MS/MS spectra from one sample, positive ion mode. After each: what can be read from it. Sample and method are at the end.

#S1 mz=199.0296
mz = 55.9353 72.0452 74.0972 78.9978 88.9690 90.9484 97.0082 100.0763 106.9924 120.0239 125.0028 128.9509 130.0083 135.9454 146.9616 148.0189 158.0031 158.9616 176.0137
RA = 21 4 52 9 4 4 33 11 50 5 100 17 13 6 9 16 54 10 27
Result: Not annotated. Elutes at 11.5 min.

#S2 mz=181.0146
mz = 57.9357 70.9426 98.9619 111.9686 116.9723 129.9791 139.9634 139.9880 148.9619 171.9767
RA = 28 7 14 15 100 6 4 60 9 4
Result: Likely inorganic or metal-containing ion. Confidence 0.80. Elutes at 11.5 min.

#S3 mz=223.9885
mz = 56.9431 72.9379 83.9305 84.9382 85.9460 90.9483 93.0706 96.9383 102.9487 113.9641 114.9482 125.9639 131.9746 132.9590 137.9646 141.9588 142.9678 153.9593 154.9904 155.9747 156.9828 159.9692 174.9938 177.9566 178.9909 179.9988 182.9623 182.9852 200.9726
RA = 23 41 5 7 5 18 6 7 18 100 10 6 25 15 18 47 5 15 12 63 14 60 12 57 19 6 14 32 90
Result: Likely inorganic or metal-containing ion. Confidence 0.80. Elutes at 11.6 min.

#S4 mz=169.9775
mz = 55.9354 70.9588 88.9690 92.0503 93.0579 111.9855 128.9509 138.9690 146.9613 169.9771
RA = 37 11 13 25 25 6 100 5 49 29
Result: Likely inorganic or metal-containing ion. Confidence 0.80. Elutes at 11.6 min.

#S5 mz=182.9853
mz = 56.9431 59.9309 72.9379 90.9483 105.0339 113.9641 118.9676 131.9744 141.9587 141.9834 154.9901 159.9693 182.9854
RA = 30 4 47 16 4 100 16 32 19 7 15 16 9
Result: Likely inorganic or metal-containing ion. Confidence 0.80. Elutes at 11.6 min.

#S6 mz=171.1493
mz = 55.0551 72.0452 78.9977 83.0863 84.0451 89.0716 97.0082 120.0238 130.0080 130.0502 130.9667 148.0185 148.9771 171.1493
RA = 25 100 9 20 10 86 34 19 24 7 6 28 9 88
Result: Fragment formulas: 89.0716 C3H9N2O+, 72.0452 C3H6NO+. C9H19N2O+; most likely C9H18N2O as [M+H]+. No structure assigned. Confidence 0.78. Elutes at 11.6 min.
Possible structures for C9H18N2O [M+H]+ (probability): 3-Cyclohexyl-1,1-dimethylurea, CN(C)C(=O)NC1CCCCC1, p=0.43; none of these, p=0.57

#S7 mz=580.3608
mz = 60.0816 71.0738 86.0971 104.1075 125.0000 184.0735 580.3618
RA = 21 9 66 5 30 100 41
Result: Fragments: 184.0735 C5H15NO4P+, 125.0000 C2H6O4P+, 104.1075 C5H14NO+, 86.0971 C5H12N+, 60.0816 C3H10N+. C28H55NO9P+; most likely C28H54NO9P as [M+H]+. No structure assigned. Likely class: Glycerophospholipids. Confidence 0.78. Elutes at 11.6 min.

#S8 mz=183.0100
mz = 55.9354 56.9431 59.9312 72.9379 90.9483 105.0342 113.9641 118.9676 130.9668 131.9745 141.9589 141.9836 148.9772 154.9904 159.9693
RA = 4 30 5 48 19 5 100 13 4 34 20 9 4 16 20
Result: Likely inorganic or metal-containing ion. Confidence 0.80. Elutes at 11.6 min.

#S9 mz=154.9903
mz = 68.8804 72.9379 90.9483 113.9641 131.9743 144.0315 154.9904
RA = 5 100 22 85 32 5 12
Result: Likely inorganic or metal-containing ion. Confidence 0.80. Elutes at 11.6 min.

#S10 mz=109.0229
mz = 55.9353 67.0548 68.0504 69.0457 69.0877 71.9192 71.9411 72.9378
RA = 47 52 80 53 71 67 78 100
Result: Likely inorganic or metal-containing ion. Confidence 0.80. Elutes at 11.6 min.

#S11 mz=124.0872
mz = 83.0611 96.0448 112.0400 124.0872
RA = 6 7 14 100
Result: Composition C6H10N3+; not identified further. This scan alone may not settle the call. Elutes at 11.6 min.

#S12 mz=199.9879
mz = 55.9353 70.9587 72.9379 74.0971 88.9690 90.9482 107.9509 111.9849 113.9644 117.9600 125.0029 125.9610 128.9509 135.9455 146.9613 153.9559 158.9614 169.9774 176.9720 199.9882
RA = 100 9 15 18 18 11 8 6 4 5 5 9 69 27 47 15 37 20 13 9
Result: Likely inorganic or metal-containing ion. Confidence 0.80. Elutes at 11.6 min.

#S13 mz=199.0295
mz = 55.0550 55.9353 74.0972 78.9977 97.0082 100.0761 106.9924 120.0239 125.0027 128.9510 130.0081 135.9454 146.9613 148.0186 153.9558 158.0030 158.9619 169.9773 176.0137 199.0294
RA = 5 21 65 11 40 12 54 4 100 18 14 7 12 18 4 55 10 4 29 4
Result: No confident match or formula. Elutes at 11.6 min.

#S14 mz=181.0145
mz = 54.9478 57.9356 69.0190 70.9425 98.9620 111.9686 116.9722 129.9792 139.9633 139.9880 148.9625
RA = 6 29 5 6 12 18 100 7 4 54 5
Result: Likely inorganic or metal-containing ion. Confidence 0.80. Elutes at 11.6 min.

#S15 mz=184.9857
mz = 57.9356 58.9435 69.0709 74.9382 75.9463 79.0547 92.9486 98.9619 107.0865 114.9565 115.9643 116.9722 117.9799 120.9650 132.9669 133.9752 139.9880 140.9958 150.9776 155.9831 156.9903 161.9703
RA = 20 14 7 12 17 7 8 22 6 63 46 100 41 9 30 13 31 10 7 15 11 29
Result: Likely inorganic or metal-containing ion. Confidence 0.80. Elutes at 11.6 min.

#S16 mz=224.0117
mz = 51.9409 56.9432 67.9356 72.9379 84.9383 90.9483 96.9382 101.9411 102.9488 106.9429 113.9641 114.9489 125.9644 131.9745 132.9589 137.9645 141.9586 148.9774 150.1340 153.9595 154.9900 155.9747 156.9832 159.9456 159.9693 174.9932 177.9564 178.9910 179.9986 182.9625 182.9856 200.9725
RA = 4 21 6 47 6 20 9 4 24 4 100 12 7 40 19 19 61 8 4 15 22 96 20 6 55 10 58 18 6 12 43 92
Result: Likely inorganic or metal-containing ion. Confidence 0.80. Elutes at 11.7 min.

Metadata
Organism: Mus musculus
MS platform: Q Exactive
Preparation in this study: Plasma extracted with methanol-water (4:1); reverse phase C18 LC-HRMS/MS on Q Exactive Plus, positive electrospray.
Strain: C57Bl/6j
Treatment: antibiotics
Health: healthy
Extract: methanol-water (4:1)
Material: blood plasma
Method: C18 positive, Q Exactive Plus
Dataset: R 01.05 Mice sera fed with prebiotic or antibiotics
Keywords: C57Bl/6, Mice, plasma
